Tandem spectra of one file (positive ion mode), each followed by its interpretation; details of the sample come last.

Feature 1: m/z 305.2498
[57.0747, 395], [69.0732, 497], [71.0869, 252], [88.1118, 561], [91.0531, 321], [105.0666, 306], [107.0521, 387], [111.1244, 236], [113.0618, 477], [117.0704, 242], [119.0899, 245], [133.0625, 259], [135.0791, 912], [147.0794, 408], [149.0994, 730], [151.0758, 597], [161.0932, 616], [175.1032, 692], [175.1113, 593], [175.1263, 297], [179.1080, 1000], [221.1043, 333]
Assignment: Low-mass fragments fit 117.0704 C9H9+, 88.1118 C5H14N+. No confident formula. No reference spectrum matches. RT = 2.8 min

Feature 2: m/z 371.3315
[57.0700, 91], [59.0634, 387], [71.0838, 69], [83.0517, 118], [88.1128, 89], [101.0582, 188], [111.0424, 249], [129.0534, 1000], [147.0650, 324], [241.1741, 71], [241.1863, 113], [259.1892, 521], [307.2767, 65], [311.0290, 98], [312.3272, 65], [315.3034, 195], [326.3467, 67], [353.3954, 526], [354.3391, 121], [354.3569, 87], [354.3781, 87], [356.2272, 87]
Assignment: Low-mass fragments fit 88.1128 C5H14N+, 57.0700 C4H9+. No confident formula. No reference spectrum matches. RT = 3.9 min

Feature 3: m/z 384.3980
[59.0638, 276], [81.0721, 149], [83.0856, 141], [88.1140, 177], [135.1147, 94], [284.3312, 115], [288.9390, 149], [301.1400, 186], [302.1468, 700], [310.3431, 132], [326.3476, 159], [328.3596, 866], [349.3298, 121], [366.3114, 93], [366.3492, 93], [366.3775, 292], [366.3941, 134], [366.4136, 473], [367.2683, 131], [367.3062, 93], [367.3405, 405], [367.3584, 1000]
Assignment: Low-mass fragments fit 83.0856 C6H11+. No confident formula. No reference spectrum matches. RT = 4.1 min

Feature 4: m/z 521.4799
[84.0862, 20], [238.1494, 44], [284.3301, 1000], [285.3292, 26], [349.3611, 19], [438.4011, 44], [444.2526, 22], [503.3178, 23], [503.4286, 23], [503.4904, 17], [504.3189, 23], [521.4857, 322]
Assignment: Candidate ion formulas, none certain: C36H61N2+ (score 0.15, explains 39%). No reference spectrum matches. RT = 4.1 min

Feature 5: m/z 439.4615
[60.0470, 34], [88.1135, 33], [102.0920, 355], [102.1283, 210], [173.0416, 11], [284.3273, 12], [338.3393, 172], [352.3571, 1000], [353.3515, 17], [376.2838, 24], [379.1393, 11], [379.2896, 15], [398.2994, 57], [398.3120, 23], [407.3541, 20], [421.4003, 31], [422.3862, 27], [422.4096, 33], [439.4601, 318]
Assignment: Low-mass fragments fit 102.1283 C6H16N+, 102.0920 C5H12NO+. Candidate ion formulas, none certain: C28H59N2O+ (score 0.44, explains 47%). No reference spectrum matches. RT = 4.5 min

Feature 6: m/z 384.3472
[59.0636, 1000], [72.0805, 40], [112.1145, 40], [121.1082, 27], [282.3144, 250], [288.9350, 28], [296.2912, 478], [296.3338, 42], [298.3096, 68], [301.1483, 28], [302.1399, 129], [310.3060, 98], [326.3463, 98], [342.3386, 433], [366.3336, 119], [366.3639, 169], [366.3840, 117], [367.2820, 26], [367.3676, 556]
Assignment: Ion formula probably C23H46NO3+. RT = 4.8 min

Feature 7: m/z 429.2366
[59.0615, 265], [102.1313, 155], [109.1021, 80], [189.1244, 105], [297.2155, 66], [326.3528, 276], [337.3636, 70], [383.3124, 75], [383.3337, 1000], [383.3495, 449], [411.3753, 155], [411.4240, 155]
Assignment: Low-mass fragments fit 109.1021 C8H13+, 59.0615 C2H7N2+. No confident formula. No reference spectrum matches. RT = 4.9 min

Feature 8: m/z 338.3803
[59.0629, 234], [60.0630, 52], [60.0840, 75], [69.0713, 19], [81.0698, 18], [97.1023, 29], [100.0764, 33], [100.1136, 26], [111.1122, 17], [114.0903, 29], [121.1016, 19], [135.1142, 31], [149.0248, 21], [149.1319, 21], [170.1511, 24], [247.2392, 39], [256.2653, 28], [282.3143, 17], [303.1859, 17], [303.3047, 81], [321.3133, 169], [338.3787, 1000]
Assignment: Low-mass fragments fit 121.1016 C9H13+, 100.0764 C5H10NO+, 97.1023 C7H13+, 81.0698 C6H9+. No confident formula. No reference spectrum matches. RT = 5.2 min

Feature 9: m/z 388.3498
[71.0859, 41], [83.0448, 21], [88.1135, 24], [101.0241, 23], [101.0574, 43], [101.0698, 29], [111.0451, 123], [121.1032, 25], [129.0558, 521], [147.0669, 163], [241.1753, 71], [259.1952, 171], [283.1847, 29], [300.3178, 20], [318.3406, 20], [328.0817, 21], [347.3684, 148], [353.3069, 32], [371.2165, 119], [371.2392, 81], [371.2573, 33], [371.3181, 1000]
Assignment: Low-mass fragments fit 129.0558 C6H9O3+, 111.0451 C6H7O2+. No confident formula. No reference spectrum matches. RT = 5.4 min

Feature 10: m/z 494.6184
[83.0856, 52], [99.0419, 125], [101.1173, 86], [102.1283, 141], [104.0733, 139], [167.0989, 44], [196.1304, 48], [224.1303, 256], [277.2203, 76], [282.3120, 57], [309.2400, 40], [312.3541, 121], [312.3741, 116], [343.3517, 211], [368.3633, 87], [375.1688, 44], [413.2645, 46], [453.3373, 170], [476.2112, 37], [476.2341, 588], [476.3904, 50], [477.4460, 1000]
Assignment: Low-mass fragments fit 102.1283 C6H16N+, 83.0856 C6H11+. No confident formula. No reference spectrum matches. RT = 5.4 min

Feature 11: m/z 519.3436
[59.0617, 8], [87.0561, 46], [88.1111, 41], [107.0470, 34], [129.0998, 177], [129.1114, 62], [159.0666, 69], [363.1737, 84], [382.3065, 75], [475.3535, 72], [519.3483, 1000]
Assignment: Ion formula probably C29H52KO5+. Another ion of the same compound would help confirm this. RT = 5.5 min

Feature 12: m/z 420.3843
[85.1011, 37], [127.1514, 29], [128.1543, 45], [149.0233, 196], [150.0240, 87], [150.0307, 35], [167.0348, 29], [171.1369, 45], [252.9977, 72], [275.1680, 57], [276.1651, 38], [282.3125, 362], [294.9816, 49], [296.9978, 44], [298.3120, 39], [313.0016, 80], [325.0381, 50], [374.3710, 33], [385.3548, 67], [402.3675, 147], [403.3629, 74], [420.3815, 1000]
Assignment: Ion formula probably C27H50NO2+. RT = 5.5 min

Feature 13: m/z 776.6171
[59.0635, 20], [184.0728, 294] [C5H15NO4P+], [185.0747, 37], [186.0765, 27], [284.2957, 23], [285.3000, 16], [385.2721, 196], [392.2930, 99], [508.2834, 16], [577.5736, 15], [578.5773, 36], [591.5660, 96], [594.5804, 99] [C38H76NO3+], [595.5828, 236] [C42H75O+], [596.5874, 650], [612.5949, 142] [C38H78NO4+], [613.5966, 345], [614.5986, 1000], [633.5762, 14], [635.5435, 81], [733.5073, 15], [758.6439, 28]
Assignment: Ion formula probably C43H87NO8P+. This scan alone may not settle the call. RT = 7.4 min

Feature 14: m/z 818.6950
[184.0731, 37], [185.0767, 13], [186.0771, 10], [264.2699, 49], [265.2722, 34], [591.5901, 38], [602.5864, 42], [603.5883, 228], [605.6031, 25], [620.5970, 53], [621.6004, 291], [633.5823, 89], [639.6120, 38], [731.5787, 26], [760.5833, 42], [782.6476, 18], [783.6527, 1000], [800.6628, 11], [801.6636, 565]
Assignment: Ion formula probably C46H93N2O9+. The selected precursor is its M+1 isotope peak. RT = 7.7 min

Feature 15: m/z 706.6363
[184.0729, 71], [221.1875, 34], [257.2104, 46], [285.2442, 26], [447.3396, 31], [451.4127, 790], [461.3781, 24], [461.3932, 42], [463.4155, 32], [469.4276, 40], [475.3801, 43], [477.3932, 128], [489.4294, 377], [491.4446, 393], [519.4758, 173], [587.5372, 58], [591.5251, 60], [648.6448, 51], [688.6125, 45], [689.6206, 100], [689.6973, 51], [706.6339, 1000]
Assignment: Candidate ion formulas, none certain: C44H84NO5+ (score 0.46, explains 75%). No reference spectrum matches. RT = 9.3 min

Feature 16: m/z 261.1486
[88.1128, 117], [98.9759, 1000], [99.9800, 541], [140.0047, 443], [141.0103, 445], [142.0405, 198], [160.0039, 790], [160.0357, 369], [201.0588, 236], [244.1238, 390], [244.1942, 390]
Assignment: Mass differences fit NH3 to 244.1238. Low-mass fragments fit 88.1128 C5H14N+. No confident formula. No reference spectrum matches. RT = 9.4 min

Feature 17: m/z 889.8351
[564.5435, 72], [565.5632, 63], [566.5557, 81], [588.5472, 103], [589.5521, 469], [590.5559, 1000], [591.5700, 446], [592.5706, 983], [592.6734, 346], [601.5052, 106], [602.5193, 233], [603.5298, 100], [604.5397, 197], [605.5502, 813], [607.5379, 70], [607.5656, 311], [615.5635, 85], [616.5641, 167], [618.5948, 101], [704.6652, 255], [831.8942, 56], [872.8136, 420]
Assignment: Ion formula probably C57H110NO5+. The selected precursor is its M+1 isotope peak. RT = 11.0 min

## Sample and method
Source: Mus musculus
Strain: C57BL/6
Time: 24 weeks of age
Material: dorsal root ganglia
Treatment: high-fat diet plus streptozotocin
Project: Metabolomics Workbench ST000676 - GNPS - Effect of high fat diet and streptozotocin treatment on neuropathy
